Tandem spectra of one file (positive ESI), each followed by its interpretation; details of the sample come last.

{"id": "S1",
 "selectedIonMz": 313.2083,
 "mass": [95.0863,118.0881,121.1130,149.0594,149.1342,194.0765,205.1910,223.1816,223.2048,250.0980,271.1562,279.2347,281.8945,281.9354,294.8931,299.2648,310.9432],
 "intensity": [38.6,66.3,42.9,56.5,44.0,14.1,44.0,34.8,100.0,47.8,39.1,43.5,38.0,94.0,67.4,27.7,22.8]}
By mass alone: 149.1342 C11H17+, 118.0881 C5H12NO2+, 95.0863 C7H11+. Formula: undetermined. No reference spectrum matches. tR 386 s.

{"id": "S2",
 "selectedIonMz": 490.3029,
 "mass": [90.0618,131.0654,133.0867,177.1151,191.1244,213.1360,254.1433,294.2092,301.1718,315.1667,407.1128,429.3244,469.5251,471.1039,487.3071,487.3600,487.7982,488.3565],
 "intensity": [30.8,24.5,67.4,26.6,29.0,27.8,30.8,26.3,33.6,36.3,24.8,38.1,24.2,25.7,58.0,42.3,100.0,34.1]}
Formula: undetermined. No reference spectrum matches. tR 389 s.

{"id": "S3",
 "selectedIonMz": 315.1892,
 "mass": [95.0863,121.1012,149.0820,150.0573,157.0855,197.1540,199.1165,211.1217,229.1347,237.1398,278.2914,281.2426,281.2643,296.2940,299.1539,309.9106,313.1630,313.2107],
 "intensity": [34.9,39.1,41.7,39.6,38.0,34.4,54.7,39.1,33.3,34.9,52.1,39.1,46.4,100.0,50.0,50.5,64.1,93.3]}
Mass differences fit C6H6 to 237.1398. By mass alone: 95.0863 C7H11+. Formula: undetermined. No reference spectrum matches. tR 340 s.

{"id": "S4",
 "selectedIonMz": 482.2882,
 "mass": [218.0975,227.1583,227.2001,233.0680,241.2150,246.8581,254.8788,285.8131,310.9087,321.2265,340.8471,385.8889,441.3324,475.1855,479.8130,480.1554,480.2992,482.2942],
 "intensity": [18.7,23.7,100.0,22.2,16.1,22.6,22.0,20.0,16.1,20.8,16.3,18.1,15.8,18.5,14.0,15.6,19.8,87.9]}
Formula candidates: C22H45NO8P+ (score 0.09, explains 40%). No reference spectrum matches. tR 395 s.

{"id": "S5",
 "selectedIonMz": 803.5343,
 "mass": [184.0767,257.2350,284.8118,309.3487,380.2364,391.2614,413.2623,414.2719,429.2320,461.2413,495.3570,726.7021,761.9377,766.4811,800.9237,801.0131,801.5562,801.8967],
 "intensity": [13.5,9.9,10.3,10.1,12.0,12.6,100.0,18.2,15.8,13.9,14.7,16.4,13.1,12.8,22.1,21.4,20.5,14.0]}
Best ion formula, uncertain: C48H76NaO8+. Another ion of the same compound would help confirm this. tR 501 s.
Assigned peaks: m/z 309.3487 C22H45+; m/z 413.2623 C24H38NaO4+; m/z 429.2320 C25H33O6+; m/z 495.3570 C34H48NaO+

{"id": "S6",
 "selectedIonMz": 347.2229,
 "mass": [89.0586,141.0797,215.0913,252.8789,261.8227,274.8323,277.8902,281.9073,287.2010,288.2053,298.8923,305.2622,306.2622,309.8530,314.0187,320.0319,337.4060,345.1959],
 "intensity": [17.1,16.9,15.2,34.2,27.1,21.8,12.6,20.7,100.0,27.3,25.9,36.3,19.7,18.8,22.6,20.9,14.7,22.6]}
Mass differences fit C2H4O2 to 287.2010. By mass alone: 89.0586 C4H9O2+. Formula: undetermined. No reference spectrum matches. tR 300 s.

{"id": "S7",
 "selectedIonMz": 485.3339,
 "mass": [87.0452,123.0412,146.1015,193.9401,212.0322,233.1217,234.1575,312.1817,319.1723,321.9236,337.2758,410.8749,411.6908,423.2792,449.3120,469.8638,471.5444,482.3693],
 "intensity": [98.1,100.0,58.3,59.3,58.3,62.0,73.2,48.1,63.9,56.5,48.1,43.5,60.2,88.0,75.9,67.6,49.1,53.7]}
Mass differences fit 2 H2O to 449.3120. By mass alone: 87.0452 C4H7O2+. Formula: undetermined. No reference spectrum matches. tR 440 s.

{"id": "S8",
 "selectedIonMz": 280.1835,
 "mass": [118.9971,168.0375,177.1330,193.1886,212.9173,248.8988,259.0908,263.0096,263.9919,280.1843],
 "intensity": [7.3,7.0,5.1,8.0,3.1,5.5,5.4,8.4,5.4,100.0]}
Best ion formula, uncertain: C17H27ClN+. tR 327 s.

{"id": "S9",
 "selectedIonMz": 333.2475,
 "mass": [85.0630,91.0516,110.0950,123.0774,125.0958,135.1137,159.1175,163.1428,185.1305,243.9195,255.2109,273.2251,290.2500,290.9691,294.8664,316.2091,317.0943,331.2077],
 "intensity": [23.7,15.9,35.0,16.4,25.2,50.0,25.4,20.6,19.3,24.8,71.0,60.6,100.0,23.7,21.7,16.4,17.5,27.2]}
Mass differences fit C2H4O2 to 273.2251. By mass alone: 163.1428 C7H19N2O2+. Formula: undetermined. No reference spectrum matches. tR 308 s.

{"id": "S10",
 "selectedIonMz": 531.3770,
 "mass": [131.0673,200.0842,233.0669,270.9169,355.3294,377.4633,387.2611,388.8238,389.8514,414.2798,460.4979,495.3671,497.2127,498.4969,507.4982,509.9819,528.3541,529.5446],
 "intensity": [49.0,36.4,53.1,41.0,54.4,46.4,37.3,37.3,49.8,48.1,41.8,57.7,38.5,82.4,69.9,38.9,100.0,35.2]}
Best ion formula, uncertain: C34H52NaO3+. Another ion of the same compound would help confirm this. tR 413 s.

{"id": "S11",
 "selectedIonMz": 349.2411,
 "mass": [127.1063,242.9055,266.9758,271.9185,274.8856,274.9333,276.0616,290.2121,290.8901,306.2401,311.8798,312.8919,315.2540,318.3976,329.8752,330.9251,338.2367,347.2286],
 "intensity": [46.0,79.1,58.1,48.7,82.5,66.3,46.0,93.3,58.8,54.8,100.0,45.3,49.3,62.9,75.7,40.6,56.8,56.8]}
Mass differences fit H2S to 315.2540. Formula: undetermined. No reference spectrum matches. tR 287 s.

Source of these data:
Organism or sample type: Homo sapiens
MS platform: maXis
Study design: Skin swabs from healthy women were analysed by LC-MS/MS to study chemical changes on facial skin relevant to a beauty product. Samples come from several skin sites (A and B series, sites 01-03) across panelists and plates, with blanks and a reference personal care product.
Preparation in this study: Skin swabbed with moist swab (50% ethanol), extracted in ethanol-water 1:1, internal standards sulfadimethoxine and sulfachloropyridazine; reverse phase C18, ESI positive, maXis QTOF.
Material: facial skin swab
Extract: ethanol-water 1:1
Clinical group: healthy
Method: C18 reverse phase, ESI positive, maXis
Project: Shiseido skin samples
